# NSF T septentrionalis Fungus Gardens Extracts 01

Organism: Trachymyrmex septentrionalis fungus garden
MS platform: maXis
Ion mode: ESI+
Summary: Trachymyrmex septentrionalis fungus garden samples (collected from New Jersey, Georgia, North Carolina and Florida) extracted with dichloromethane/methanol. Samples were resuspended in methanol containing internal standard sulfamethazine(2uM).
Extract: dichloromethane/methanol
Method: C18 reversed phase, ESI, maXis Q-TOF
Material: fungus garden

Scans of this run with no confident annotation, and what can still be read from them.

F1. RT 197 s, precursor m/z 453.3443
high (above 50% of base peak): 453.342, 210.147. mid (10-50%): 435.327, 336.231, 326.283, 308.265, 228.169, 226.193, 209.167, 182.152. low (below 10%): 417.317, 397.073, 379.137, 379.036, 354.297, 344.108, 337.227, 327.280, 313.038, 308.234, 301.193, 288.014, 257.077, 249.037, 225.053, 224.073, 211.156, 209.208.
Ion formula C24H45N4O4+; adduct and structure open. A better scan would help confirm this.

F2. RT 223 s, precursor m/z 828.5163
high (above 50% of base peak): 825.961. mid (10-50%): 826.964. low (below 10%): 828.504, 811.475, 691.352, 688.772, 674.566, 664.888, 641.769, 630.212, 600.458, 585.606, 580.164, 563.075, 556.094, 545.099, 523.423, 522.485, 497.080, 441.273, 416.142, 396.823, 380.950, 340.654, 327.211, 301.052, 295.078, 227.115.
Ion formula probably C36H78NO19+. A better scan would help confirm this. Some main peaks are unassigned, so the spectrum may be mixed.

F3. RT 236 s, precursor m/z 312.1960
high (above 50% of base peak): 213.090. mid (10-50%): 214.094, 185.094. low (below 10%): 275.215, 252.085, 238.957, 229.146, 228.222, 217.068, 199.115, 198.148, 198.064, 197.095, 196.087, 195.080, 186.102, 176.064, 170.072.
Ion formula probably C20H26NO2+. A better scan would help confirm this. Confidence 0.83.
Annotated peaks: 213.090 C14H13O2+ loss of C6H13N | 195.080 C14H11O+

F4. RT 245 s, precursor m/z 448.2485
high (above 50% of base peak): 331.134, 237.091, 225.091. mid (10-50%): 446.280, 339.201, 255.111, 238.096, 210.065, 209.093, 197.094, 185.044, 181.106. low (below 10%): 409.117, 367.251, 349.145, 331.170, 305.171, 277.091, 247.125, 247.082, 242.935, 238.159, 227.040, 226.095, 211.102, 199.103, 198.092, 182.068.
Ion formula probably C28H34NO4+. A better scan would help confirm this.

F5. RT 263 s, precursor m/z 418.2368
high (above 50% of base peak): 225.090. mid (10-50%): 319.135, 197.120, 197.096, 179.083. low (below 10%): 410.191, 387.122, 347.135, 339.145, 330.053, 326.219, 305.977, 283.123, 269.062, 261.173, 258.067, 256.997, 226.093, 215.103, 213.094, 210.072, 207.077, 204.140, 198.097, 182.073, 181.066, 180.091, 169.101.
C27H32NO3+; most likely C27H31NO3 as [M+H]+. No structure assigned. A better scan would help confirm this. Confidence 0.73.
Annotated peaks: 225.090 C15H13O2+ | 197.120 C14H15N+• | 197.096 C14H13O+

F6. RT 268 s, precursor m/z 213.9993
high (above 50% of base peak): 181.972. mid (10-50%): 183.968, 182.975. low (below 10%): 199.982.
Likely inorganic or metal-containing ion. A better scan would help confirm this. Confidence 0.78.

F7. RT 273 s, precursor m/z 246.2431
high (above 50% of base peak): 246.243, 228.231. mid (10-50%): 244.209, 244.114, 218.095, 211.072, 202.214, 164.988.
Ion formula probably C14H32NO2+.

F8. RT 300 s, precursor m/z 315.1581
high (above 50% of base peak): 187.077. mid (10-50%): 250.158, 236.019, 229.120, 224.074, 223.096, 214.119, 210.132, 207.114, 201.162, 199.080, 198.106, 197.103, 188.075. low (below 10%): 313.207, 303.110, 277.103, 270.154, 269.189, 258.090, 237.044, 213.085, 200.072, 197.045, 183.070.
Ion formula C19H23O4+; adduct and structure open. A better scan would help confirm this.

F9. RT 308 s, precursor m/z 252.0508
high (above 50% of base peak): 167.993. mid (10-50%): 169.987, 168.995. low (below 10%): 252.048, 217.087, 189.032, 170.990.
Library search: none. Formula candidates: C11H10NO6+, score 0.41.

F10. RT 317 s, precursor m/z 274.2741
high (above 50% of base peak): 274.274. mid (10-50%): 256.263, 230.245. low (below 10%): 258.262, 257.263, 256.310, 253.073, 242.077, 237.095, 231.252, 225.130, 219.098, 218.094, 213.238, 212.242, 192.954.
Ion formula C16H36NO2+; adduct and structure open. A better scan would help confirm this. Confidence 0.93.
Annotated peaks: 274.274 C16H36NO2+ precursor | 256.263 C16H34NO+ loss of H2O

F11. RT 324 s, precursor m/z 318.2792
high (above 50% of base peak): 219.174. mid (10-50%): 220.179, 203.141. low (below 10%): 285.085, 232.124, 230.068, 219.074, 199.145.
Ion formula C21H36NO+; adduct and structure open. A better scan would help confirm this. Confidence 0.95.
Annotated peaks: 219.174 C15H23O+ loss of C6H13N

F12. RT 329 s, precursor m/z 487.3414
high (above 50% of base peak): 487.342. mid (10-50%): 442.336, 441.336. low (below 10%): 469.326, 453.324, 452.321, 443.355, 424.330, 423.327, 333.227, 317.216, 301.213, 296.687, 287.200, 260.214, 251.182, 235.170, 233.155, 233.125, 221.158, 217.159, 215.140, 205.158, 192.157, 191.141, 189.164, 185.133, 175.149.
C30H47O5+; most likely C30H46O5 as [M+H]+. No structure assigned. Confidence 0.75.
Annotated peaks: 487.342 C30H47O5+ precursor | 441.336 C29H45O3+ loss of CH2O2 | 423.327 C29H43O2+ loss of CH2O2 + H2O | 287.200 C19H27O2+ | 235.170 C15H23O2+ | 217.159 C15H21O+ | 205.158 C14H21O+ | 189.164 C14H21+ | 185.133 C14H17+

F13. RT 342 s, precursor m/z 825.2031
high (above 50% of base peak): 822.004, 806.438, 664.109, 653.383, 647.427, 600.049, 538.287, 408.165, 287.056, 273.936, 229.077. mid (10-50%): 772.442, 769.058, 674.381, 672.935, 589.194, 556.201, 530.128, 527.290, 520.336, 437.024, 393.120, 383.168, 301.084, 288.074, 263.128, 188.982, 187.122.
Ion formula probably C43H37O17+. A better scan would help confirm this.

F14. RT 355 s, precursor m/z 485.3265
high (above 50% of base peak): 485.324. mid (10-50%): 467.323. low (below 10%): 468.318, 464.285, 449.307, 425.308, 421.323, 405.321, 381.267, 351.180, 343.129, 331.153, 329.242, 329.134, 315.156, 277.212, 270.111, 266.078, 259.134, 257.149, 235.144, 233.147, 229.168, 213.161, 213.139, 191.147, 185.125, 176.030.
Ion formula probably C30H45O5+.

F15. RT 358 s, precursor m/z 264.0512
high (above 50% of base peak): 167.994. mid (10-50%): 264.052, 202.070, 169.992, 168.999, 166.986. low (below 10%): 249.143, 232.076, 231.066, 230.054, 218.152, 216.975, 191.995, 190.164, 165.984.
Ion formula probably C13H14NOS2+. A better scan would help confirm this. Confidence 0.72.
Annotated peaks: 264.052 C13H14NOS2+ precursor | 167.994 C7H6NS2+ loss of C6H8O | 166.986 C7H5NS2+•
Chance of each structure for C13H13NOS2 [M+H]+: 2-(1,3-benzothiazol-2-ylsulfanyl)cyclohexan-1-one, O=C1CCCCC1Sc1nc2ccccc2s1 0.29 | something else 0.71

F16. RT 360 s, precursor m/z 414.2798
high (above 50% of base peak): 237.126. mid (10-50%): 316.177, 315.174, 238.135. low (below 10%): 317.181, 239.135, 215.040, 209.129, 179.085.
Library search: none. Formula candidates: C29H36NO+, score 0.60. The first would be C29H35NO as [M+H]+. Assuming C29H36NO+: fragment formulas: 315.174 C23H23O+, 237.126 C17H17O+.

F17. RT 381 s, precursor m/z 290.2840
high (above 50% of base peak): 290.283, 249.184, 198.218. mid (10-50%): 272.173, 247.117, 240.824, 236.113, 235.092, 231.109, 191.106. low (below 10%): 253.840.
Ion formula probably C20H36N+. Some main peaks are unassigned, so the spectrum may be mixed.

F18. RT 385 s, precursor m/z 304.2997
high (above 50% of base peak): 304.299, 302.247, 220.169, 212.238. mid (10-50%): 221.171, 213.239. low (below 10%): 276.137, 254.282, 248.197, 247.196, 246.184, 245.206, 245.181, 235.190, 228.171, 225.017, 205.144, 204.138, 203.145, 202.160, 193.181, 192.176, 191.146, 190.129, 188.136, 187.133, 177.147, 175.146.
Ion formula C21H38N+; adduct and structure open.

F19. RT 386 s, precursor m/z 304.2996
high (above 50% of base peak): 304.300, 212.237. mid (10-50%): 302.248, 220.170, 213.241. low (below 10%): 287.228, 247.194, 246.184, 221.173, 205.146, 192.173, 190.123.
Likely Benzododecinium, CCCCCCCCCCCC[N+](C)(C)Cc1ccccc1 or a close isomer (C21H38N, [M]+). Class: Benzene and substituted derivatives. Confidence 0.71.
Annotated peaks: 304.300 C21H38N+ precursor | 212.237 C14H30N+ loss of C7H8
Chance of each structure for C21H38N [M]+: Benzododecinium, CCCCCCCCCCCC[N+](C)(C)Cc1ccccc1 0.71 | something else 0.29
